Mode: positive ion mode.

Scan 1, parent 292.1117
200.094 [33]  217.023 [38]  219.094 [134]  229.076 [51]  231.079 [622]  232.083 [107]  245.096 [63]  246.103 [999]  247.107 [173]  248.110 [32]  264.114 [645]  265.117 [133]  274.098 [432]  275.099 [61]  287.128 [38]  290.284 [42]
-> Precursor loses H2O to 274.098, CO to 264.114, CH2O2 to 246.103. Tentative formulas, best first: C17H14N3O2+ (score 0.59, explains 52%). Top candidate: [M+H]+ of C17H13N3O2. Under C17H14N3O2+: peaks explained: 274.098 C17H12N3O+, 264.114 C16H14N3O+, 246.103 C16H12N3+, 229.076 C16H9N2+. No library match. RT 34.5 min.

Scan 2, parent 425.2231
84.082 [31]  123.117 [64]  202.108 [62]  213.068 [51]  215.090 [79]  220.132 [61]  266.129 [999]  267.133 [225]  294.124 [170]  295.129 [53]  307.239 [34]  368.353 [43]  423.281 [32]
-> C23H29N4O4+; most likely C23H28N4O4 as [M+H]+. No structure assigned. (p = 0.79). RT 34.5 min.
Peak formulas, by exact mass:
  123.117 C9H15+
  202.108 C9H16NO4+
  266.129 C16H16N3O+
  294.124 C17H16N3O2+

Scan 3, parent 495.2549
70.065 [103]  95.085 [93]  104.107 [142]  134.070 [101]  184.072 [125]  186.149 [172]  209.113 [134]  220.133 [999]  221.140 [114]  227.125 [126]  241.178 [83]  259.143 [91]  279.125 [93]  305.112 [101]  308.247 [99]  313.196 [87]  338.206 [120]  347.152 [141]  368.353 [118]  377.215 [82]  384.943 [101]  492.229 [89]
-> Fragments with one fitting formula: 104.107 C5H14NO+, 70.065 C4H8N+. No confident formula. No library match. RT 34.5 min.

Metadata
MS platform: maXis
Study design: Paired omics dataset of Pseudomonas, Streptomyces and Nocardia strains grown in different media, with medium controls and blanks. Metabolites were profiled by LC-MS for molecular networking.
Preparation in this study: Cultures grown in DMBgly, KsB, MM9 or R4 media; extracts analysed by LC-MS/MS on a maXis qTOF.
This injection: run type: medium control; medium: MM9
Title: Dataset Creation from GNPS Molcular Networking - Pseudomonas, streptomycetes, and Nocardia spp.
